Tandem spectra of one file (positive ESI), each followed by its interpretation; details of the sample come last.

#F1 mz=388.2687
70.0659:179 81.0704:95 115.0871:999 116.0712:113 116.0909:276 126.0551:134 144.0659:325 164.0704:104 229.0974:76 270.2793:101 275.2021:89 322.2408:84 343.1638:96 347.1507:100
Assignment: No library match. Formula: undetermined. By mass alone: 144.0659 C6H10NO3+, 116.0712 C5H10NO2+, 115.0871 C5H11N2O+, 81.0704 C6H9+, 70.0659 C4H8N+. Often a marker: 70.0659 (proline immonium); isomers are possible. Retention time: 748 s.

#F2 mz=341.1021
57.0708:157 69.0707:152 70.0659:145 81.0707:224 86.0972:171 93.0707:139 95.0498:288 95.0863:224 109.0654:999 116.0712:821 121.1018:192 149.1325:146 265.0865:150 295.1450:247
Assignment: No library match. Formula: undetermined. By mass alone: 121.1018 C9H13+, 116.0712 C5H10NO2+, 109.0654 C7H9O+, 95.0863 C7H11+, 95.0498 C6H7O+, 93.0707 C7H9+, 86.0972 C5H12N+, 81.0707 C6H9+, 70.0659 C4H8N+, 69.0707 C5H9+, 57.0708 C4H9+. Often a marker: 86.0972 (leucine or isoleucine immonium); isomers are possible. Retention time: 748 s.

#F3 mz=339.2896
57.0706:215[C4H9+] 67.0551:158[C5H7+] 69.0707:351[C5H9+] 81.0707:345[C6H9+] 83.0863:316[C6H11+] 95.0861:380[C7H11+] 97.1017:235[C7H13+] 109.1019:271[C8H13+] 121.1017:214[C9H13+] 151.0394:188 180.1027:284 180.1385:305 283.1706:999 309.2325:164
Assignment: The ion is C21H39O3+. Confidence 0.93. Retention time: 748 s.

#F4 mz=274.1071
60.0453:147[C2H6NO+] 81.0341:161[C5H5O+] 95.0862:85[C7H11+] 121.0284:113[C7H5O2+] 121.0654:130[C8H9O+] 126.0556:100[C6H8NO2+] 149.0604:80[C9H9O2+] 155.9756:87 200.1082:86[C13H14NO+ (C2H2O3 lost)] 214.0872:92[C13H12NO2+ (C2H4O2 lost)] 228.1033:273[C14H14NO2+ (CH2O2 lost)] 256.0966:283 256.2648:187 274.1090:999[C15H16NO4+ precursor]
Assignment: Best ion formula, uncertain: C15H16NO4+. Confidence 0.81. Retention time: 748 s.
Ranked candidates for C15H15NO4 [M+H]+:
- O=C(O)c1cccc(N2C(=O)C3CCCCC3C2=O)c1: 15%
- none of these: 85%

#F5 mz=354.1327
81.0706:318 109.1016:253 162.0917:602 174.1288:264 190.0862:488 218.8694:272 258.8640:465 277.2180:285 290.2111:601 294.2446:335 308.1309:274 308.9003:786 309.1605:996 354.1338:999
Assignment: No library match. Formula: undetermined. By mass alone: 174.1288 C12H16N+, 109.1016 C8H13+, 81.0706 C6H9+. Retention time: 748 s.

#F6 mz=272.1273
108.0446:98[C6H6NO+] 109.1014:83[C8H13+] 164.0702:83 165.0917:194[C10H13O2+] 208.2059:102 216.1030:210[C13H14NO2+ (C3H4O lost)] 226.0867:84[C14H12NO2+ (C2H6O lost)] 236.2017:87 244.1333:285 254.0796:102 254.1043:164 254.2122:418 255.1035:97[C16H15O3+ (NH3 lost)] 272.1281:999[C16H18NO3+ precursor]
Assignment: Best ion formula, uncertain: C16H18NO3+. This scan alone may not settle the call. Confidence 0.60. Retention time: 748 s.

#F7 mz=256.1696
60.0451:48[C2H6NO+] 69.0705:52[C5H9+] 88.0764:69[C4H10NO+] 142.0504:58 178.1058:99 182.0973:208[C13H12N+ (C4H10O lost)] 188.1076:343[C12H14NO+ (C5H8 lost)] 200.1076:596[C13H14NO+ (C4H8 lost)] 210.0919:131 214.1242:81[C14H16NO+ (C3H6 lost)] 228.1025:243 228.1758:106[C16H22N+ (CO lost)] 238.1297:79 256.1700:999[C17H22NO+ precursor]
Assignment: Best ion formula, uncertain: C17H22NO+. Confidence 0.75. Retention time: 749 s.

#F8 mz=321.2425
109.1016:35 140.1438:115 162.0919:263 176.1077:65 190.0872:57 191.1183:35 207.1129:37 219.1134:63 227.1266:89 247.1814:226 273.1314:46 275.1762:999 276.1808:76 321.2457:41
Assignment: Best ion formula, uncertain: C20H33O3+. Some main peaks are unassigned, so the spectrum may be mixed. Retention time: 749 s.

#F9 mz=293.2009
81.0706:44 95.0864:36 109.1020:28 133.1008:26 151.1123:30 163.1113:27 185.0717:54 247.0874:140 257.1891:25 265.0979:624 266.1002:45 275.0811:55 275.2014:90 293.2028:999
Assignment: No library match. Formula: undetermined. By mass alone: 95.0864 C7H11+, 81.0706 C6H9+. Retention time: 749 s.

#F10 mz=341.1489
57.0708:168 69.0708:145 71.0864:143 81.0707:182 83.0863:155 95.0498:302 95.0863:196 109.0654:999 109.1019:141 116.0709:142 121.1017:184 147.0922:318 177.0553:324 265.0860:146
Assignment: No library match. Candidate ion formulas, none certain: C19H21N2O4+, score 0.87. The first would be C19H20N2O4 as [M+H]+. If C19H21N2O4+: main product ions: 177.0553 C10H9O3+, 147.0922 C9H11N2+, 121.1017 C9H13+, 116.0709 C5H10NO2+, 109.1019 C8H13+, 109.0654 C7H9O+, 95.0863 C7H11+, 95.0498 C6H7O+, 83.0863 C6H11+, 81.0707 C6H9+, 71.0864 C5H11+, 69.0708 C5H9+, 57.0708 C4H9+. Retention time: 750 s.

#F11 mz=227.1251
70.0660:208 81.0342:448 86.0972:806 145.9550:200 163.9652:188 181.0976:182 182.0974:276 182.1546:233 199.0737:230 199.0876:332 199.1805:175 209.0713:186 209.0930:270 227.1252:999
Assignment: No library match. Formula: undetermined. Retention time: 750 s.

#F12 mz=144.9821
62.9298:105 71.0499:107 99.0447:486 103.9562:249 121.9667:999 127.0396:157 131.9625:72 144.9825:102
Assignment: Likely inorganic or metal-containing ion. This scan alone may not settle the call. Confidence 0.78. Retention time: 750 s.

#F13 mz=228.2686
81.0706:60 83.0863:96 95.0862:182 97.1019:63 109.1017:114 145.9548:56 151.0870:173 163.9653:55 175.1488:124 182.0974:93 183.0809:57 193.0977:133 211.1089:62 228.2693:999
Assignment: Best ion formula, uncertain: C15H34N+. This scan alone may not settle the call. Retention time: 750 s.

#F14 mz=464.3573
60.0452:570 95.0859:149[C7H11+] 126.0226:316 161.1323:116[C12H17+] 175.1489:95[C13H19+] 201.1645:145[C15H21+] 208.0640:159 215.1792:177 284.2960:999[C18H38NO+] 302.3069:584[C18H40NO2+] 321.2607:112 326.3058:156[C20H40NO2+] 339.2671:259 344.3160:93
Assignment: Best ion formula, uncertain: C24H50NO7+. The call may need more than this one scan. Confidence 0.55. Retention time: 751 s.

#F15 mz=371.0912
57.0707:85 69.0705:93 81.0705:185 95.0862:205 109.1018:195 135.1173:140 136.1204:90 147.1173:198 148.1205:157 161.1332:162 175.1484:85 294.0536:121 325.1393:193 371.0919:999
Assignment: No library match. Candidate ion formulas, none certain: C15H19N2O7S+, score 0.12. By mass alone: 161.1332 C12H17+, 147.1173 C11H15+, 135.1173 C10H15+, 109.1018 C8H13+, 95.0862 C7H11+, 81.0705 C6H9+, 69.0705 C5H9+, 57.0707 C4H9+. Retention time: 751 s.

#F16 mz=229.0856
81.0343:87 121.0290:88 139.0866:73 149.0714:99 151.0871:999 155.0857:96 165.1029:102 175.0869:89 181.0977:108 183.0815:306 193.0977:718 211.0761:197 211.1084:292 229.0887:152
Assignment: Best ion formula, uncertain: C14H13O3+. Retention time: 751 s.

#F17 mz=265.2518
67.0551:553[C5H7+] 69.0708:682[C5H9+] 81.0708:815[C6H9+] 83.0863:756[C6H11+] 95.0864:893[C7H11+] 97.1019:790[C7H13+] 109.1018:484[C8H13+] 121.1014:500[C9H13+] 135.1172:566[C10H15+] 149.0964:534 177.0913:513 226.0434:716 247.2422:482 265.2486:999
Assignment: Likely formula C18H34O2 ([M+H-H2O]+, ion C18H33O+). Likely class: Fatty Acyls. Confidence 0.88. Retention time: 751 s.

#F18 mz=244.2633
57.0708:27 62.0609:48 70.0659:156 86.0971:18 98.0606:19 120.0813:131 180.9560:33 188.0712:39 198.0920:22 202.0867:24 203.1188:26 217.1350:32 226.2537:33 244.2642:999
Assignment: Likely formula C15H33NO ([M+H]+, ion C15H34NO+). Retention time: 751 s.

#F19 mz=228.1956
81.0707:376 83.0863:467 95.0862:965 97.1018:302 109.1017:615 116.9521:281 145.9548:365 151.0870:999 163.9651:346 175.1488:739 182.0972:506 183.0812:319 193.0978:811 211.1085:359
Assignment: The ion is C13H26NO2+. Retention time: 751 s.

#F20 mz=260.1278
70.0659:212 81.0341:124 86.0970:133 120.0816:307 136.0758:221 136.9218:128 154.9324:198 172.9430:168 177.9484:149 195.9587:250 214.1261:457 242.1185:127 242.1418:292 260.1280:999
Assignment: The ion is C15H18NO3+. This scan alone may not settle the call. Retention time: 752 s.

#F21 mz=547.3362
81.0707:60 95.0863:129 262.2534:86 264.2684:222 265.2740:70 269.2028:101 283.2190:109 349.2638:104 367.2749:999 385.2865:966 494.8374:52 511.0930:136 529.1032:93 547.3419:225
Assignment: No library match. Formula: undetermined. Losses from the precursor: C6H10O5 to 385.2865, C6H12O6 to 367.2749. By mass alone: 95.0863 C7H11+, 81.0707 C6H9+. Retention time: 752 s.

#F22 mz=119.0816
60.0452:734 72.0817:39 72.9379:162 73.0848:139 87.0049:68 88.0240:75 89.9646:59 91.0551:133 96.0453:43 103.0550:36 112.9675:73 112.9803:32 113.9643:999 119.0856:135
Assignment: Best ion formula, uncertain: C4H11N2O2+. The call may need more than this one scan. Some main peaks are unassigned, so the spectrum may be mixed. Retention time: 752 s.

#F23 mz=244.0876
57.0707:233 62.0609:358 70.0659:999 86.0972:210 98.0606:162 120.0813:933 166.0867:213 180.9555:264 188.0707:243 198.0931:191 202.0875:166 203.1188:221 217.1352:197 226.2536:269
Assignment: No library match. Formula: undetermined. By mass alone: 86.0972 C5H12N+, 62.0609 C2H8NO+, 57.0707 C4H9+. Often a marker: 86.0972 (leucine or isoleucine immonium); isomers are possible. Retention time: 752 s.

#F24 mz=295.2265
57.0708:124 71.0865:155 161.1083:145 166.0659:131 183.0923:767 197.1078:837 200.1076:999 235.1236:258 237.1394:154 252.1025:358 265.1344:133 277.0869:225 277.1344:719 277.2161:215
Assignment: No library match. Formula: undetermined. By mass alone: 71.0865 C5H11+, 57.0708 C4H9+. Retention time: 753 s.

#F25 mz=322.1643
81.0340:53[C5H5O+] 81.0706:44[C6H9+] 140.1436:75[C9H18N+] 141.1472:43 162.0922:130[C10H12NO+] 163.0760:999[C10H11O2+] 163.0946:143 164.1078:79[C10H14NO+] 177.0916:118[C11H13O2+] 178.1228:74[C11H16NO+] 248.1855:195 275.1761:62 276.1820:592 281.0818:91
Assignment: Best ion formula, uncertain: C17H24NO5+. This ion alone may not settle the call. Confidence 0.56. Retention time: 753 s.

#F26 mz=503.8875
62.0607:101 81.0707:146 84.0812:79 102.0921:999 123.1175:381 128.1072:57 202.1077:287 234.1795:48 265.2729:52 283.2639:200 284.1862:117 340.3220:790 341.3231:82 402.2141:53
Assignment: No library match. Formula: undetermined. By mass alone: 123.1175 C9H15+, 102.0921 C5H12NO+, 84.0812 C5H10N+, 81.0707 C6H9+, 62.0607 C2H8NO+. Retention time: 753 s.

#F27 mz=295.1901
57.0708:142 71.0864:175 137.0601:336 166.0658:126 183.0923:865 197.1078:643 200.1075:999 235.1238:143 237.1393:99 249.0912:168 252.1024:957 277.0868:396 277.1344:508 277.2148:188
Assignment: Likely formula C17H26O4 ([M+H]+, ion C17H27O4+). Retention time: 753 s.

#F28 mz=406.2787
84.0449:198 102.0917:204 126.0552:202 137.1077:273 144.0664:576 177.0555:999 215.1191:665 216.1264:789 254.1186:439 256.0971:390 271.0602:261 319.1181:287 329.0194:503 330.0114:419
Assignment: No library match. Formula: undetermined. By mass alone: 144.0664 C6H10NO3+, 137.1077 C8H13N2+, 126.0552 C6H8NO2+, 102.0917 C5H12NO+, 84.0449 C4H6NO+. Often a marker: 84.0449 (glutamate or glutamine fragment); isomers are possible. Retention time: 754 s.

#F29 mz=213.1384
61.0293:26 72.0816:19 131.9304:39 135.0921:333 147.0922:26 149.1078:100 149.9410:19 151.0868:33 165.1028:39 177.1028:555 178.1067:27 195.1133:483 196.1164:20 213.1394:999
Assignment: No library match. Formula: undetermined. Losses from the precursor: C6H6 to 135.0921. By mass alone: 149.1078 C9H13N2+, 135.0921 C8H11N2+. Retention time: 754 s.

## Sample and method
Source given for the study: cereal vinegar sediment (food)
MS platform: Q Exactive HF-X
Preparation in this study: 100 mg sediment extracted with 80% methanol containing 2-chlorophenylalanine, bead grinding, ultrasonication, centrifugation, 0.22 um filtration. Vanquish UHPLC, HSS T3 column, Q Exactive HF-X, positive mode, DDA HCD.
Material: cereal vinegar sediment
Extract: 80% methanol
Method: positive mode, HSS T3, Q Exactive HF-X
Project: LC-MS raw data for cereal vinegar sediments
Keywords: cereal vinegar sediment, LC-MS
Accession: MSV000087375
